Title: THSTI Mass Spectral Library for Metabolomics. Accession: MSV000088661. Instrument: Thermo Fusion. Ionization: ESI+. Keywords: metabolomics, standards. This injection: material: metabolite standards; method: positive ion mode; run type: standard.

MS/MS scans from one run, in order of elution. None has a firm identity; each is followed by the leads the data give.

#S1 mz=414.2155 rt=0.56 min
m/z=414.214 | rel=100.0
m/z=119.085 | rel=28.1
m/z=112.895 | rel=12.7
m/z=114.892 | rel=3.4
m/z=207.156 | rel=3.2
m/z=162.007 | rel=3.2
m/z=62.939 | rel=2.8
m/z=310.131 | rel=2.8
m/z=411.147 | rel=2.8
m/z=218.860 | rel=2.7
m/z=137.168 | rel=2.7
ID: Ion C21H33KN3O3+, likely [M+K]+ of C21H33N3O3; structure open. This ion alone may not settle the call.
Annotated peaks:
119.085: C9H11+
162.007: C5H5KN3O+
310.131: C16H21KN3O+
414.214: C21H33KN3O3+ (precursor)

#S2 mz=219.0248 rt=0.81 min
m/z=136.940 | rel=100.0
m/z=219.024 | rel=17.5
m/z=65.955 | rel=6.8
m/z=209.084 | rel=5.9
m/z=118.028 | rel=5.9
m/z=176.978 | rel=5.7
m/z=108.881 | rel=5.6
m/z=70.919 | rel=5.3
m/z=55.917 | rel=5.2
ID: Likely inorganic or metal-containing ion.

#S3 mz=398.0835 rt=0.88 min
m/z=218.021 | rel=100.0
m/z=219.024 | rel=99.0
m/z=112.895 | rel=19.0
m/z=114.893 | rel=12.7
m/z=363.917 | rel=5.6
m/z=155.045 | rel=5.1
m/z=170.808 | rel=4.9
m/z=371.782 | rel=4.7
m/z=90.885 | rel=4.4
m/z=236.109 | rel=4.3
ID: Mass differences fit C6H12O6 to 218.021. Low-mass fragments fit 155.045 C6H7N2O3+. Candidate ion formulas, none certain: C15H16N3O10+, score 0.29.

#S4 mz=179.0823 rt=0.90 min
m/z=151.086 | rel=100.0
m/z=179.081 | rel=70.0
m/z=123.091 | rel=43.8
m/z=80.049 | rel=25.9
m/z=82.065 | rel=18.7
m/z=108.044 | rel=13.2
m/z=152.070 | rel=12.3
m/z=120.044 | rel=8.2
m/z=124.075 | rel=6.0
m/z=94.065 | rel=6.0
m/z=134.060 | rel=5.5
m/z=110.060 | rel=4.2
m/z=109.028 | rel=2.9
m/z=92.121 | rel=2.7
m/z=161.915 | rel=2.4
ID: Mass differences fit HCN to 152.070, CO to 151.086. Low-mass fragments fit 152.070 C8H10NO2+, 151.086 C8H11N2O+, 124.075 C7H10NO+, 123.091 C7H11N2+, 108.044 C6H6NO+, 94.065 C6H8N+, 82.065 C5H8N+, 80.049 C5H6N+.

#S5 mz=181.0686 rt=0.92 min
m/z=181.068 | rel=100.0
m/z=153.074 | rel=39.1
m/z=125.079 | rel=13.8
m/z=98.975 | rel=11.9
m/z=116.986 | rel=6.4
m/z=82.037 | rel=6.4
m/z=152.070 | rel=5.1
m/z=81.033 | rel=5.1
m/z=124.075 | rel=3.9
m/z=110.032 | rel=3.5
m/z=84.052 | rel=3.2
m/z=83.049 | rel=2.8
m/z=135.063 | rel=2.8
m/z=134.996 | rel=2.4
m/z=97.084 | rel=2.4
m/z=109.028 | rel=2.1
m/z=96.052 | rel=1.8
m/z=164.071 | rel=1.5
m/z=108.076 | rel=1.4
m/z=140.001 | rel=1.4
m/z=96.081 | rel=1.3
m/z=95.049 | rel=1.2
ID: Composition C9H10NO3+; not identified further. The selected precursor is its M+1 isotope peak.

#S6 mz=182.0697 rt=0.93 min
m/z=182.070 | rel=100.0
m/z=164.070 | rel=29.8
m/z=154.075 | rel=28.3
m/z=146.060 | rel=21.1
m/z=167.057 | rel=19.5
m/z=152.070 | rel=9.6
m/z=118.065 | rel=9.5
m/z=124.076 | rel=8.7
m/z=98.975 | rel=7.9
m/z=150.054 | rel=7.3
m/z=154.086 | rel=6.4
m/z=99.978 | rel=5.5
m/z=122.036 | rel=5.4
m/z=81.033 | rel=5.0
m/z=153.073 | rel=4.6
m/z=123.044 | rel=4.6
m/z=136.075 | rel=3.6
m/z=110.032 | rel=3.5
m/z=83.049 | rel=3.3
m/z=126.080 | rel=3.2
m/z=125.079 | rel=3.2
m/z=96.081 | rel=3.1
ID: Mass differences fit CO to 154.075. Low-mass fragments fit 152.070 C8H10NO2+, 136.075 C8H10NO+, 124.076 C7H10NO+, 123.044 C7H7O2+, 118.065 C8H8N+.

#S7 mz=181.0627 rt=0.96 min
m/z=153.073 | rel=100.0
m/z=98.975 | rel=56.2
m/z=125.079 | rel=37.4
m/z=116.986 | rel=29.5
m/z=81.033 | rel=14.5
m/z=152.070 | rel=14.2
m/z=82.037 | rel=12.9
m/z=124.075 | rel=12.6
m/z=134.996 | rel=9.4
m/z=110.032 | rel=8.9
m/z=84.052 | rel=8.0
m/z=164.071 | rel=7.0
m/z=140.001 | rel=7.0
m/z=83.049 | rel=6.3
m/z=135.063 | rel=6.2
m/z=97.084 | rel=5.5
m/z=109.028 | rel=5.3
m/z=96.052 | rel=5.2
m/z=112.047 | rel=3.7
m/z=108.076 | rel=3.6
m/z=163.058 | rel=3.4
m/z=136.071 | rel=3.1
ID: Low-mass fragments fit 109.028 C6H5O2+, 83.049 C5H7O+, 81.033 C5H5O+.

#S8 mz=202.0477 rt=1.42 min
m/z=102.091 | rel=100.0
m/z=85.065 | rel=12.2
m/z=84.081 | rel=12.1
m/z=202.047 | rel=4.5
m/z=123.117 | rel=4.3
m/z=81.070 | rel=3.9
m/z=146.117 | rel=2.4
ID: Composition C9H9NNaO3+; not identified further. This ion alone may not settle the call. Much of the strong signal is not assigned to this ion.
